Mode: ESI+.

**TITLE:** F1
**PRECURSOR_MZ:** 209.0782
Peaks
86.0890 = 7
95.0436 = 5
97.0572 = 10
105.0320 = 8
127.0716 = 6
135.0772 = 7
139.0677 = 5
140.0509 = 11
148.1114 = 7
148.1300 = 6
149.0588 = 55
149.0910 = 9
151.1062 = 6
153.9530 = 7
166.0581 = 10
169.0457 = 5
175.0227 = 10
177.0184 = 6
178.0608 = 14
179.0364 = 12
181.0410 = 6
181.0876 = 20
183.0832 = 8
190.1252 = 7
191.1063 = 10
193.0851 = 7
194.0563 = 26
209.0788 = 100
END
Composition C11H13O4+; not identified further. This scan alone may not settle the call. Elutes at 2.2 min.

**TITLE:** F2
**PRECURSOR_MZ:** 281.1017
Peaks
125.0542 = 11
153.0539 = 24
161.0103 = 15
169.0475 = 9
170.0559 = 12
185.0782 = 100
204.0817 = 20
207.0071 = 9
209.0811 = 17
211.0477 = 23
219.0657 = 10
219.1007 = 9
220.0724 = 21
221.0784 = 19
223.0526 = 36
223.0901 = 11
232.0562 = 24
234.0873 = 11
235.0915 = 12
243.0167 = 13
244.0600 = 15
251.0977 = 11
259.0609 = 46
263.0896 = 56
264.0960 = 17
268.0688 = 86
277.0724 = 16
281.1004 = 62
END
Tentative composition C14H17O6+. May be an in-source fragment. Elutes at 2.3 min.

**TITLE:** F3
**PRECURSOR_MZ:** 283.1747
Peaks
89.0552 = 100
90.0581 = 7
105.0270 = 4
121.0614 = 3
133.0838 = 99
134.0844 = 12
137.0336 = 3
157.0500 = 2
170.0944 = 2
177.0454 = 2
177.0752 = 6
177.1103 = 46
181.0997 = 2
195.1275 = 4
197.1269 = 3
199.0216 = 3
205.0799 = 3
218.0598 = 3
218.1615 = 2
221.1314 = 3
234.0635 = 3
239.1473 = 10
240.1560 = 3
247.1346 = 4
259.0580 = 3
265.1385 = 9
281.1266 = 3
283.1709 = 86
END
Composition C12H27O7+; not identified further. This scan alone may not settle the call. Confidence 0.97. Elutes at 2.2 min.
Peak formulas, by exact mass: 133.0838: C6H13O3+; 177.1103: C8H17O4+; 239.1473: C10H23O6+ (loss of C2H4O); 283.1709: precursor

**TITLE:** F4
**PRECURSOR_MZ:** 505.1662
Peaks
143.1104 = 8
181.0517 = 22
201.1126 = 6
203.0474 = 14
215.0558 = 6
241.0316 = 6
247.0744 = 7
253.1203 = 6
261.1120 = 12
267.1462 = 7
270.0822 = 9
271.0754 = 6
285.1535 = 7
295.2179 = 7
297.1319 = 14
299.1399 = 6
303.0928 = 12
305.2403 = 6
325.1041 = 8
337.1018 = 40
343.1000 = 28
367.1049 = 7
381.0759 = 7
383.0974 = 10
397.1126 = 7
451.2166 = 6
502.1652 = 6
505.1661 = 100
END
Tentatively Hovetrichoside A, COc1cc(C(CO)C(OC2OC(CO)C(O)C(O)C2O)c2ccc(O)c(OC)c2)ccc1O or a related isomer (C23H30O11, [M+Na]+). This scan alone may not settle the call. Confidence 0.52. Elutes at 2.2 min.
Peak formulas, by exact mass: 201.1126: C10H17O4+; 215.0558: C9H11O6+; 261.1120: C15H17O4+; 285.1535: C11H25O8+; 303.0928: C9H19O11+; 325.1041: C17H18NaO5+; 367.1049: C17H19O9+; 505.1661: precursor
Structure candidates for C23H30O11 [M+Na]+, most likely first: Hovetrichoside A, COc1cc(C(CO)C(OC2OC(CO)C(O)C(O)C2O)c2ccc(O)c(OC)c2)ccc1O 30%; not listed 70%

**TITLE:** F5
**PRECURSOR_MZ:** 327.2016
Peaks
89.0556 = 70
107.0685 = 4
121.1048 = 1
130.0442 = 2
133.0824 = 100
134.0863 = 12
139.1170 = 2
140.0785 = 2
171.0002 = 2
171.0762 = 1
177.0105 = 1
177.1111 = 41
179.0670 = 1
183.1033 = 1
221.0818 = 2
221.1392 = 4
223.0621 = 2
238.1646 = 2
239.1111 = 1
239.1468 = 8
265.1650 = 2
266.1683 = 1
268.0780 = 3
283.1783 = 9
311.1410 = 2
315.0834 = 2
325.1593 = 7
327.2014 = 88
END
Composition C14H31O8+; not identified further. This scan alone may not settle the call. Some main peaks are unassigned, so the spectrum may be mixed. Elutes at 2.3 min.

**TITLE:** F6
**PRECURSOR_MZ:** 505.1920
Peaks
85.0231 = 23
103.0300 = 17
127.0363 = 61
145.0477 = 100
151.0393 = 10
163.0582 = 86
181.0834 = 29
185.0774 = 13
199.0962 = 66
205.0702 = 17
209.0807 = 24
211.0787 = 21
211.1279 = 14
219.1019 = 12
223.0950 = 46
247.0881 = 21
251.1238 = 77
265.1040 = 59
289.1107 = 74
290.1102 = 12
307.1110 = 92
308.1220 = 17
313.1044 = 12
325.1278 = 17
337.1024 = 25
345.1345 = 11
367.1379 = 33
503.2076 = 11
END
C22H33O13+; most likely C22H32O13 as [M+H]+. No structure assigned. Confidence 0.78. Elutes at 2.3 min.
Peak formulas, by exact mass: 145.0477: C6H9O4+; 151.0393: C8H7O3+; 163.0582: C6H11O5+; 181.0834: C10H13O3+; 199.0962: C10H15O4+; 205.0702: C8H13O6+; 209.0807: C11H13O4+; 211.0787: C7H15O7+; 219.1019: C13H15O3+; 223.0950: C12H15O4+; 251.1238: C14H19O4+; 265.1040: C14H17O5+; 289.1107: C9H21O10+; 325.1278: C16H21O7+; 367.1379: C18H23O8+

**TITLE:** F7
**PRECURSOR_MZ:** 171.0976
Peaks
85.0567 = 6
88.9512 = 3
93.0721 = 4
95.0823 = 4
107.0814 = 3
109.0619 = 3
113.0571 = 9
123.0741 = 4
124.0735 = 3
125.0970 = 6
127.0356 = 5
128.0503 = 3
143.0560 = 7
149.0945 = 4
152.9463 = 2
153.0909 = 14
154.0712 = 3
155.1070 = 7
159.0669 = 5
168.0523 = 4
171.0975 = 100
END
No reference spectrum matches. No formula scored well. Neutral losses: NH3 to 154.0712, CH2O2 + H2O to 107.0814. Elutes at 2.2 min.

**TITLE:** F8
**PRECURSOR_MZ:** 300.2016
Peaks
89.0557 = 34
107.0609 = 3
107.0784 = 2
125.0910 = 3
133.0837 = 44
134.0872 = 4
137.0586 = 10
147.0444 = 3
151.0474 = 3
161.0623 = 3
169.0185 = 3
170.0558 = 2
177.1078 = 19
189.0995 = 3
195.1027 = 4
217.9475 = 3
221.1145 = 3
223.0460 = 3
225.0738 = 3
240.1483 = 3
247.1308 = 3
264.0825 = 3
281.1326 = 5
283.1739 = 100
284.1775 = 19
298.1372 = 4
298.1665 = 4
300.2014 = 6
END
Tentative composition C12H30NO7+. This ion alone may not settle the call. Confidence 0.82. Elutes at 2.2 min.
Peak formulas, by exact mass: 133.0837: C6H13O3+; 137.0586: C8H9O2+; 283.1739: C12H27O7+ (loss of NH3); 300.2014: precursor

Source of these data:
Organism: Homo sapiens
MS platform: maXis
Clinical group: healthy
Material: skin
Title: DrugMetabolism
Keywords: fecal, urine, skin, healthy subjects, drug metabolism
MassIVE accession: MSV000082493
